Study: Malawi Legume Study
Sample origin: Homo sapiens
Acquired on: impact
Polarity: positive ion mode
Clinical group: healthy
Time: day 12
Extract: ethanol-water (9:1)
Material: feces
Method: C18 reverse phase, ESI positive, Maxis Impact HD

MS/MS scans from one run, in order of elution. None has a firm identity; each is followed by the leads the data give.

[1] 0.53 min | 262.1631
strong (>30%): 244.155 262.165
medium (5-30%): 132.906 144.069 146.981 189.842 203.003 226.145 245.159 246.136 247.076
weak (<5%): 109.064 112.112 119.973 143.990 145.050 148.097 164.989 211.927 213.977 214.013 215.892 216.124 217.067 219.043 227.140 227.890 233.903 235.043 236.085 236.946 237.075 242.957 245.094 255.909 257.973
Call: C12H24NO5+; most likely C12H23NO5 as [M+H]+. No structure assigned. This scan alone may not settle the call.
Assigned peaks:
m/z 109.064 C7H9O+
m/z 112.112 C7H14N+
m/z 145.050 C6H9O4+
m/z 148.097 C6H14NO3+
m/z 216.124 C10H18NO4+ (C2H6O lost)
m/z 226.145 C12H20NO3+ (2 H2O lost)
m/z 244.155 C12H22NO4+ (H2O lost)
m/z 262.165 C12H24NO5+ (precursor)
Candidates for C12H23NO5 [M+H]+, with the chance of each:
O=CC(NC1CCCCC1)C(O)C(O)C(O)CO: 0.11
not listed: 0.89

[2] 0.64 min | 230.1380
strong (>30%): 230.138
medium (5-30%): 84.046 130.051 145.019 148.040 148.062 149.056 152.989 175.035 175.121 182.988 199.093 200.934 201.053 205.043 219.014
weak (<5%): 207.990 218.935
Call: Best ion formula, uncertain: C11H20NO4+.

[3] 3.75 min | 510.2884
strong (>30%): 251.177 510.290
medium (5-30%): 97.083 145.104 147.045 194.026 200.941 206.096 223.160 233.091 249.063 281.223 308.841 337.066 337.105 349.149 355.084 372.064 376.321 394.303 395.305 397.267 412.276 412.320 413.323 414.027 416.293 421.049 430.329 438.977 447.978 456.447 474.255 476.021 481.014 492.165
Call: Best ion formula, uncertain: C27H44NO6S+.

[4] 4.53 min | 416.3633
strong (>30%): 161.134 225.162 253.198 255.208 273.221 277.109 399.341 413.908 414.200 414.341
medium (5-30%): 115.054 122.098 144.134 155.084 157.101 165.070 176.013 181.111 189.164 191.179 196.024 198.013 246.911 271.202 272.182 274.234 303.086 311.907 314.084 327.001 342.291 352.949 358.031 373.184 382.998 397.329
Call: Fragments with one fitting formula: 161.134 C12H17+, 157.101 C12H13+, 115.054 C9H7+.

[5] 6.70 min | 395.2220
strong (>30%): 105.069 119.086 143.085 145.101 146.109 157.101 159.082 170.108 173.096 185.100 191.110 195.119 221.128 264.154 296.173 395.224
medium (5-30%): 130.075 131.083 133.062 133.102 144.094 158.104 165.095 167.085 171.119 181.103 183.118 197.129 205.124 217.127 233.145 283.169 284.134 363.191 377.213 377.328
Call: Best ion formula, uncertain: C25H31O4+.
Assigned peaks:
m/z 105.069 C8H9+
m/z 119.086 C9H11+
m/z 133.102 C10H13+
m/z 143.085 C11H11+
m/z 145.101 C11H13+
m/z 157.101 C12H13+
m/z 159.082 C11H11O+
m/z 167.085 C13H11+
m/z 173.096 C12H13O+
m/z 181.103 C14H13+
m/z 183.118 C14H15+
m/z 205.124 C13H17O2+
m/z 283.169 C19H23O2+
m/z 377.213 C25H29O3+ (H2O lost)
m/z 395.224 C25H31O4+ (precursor)
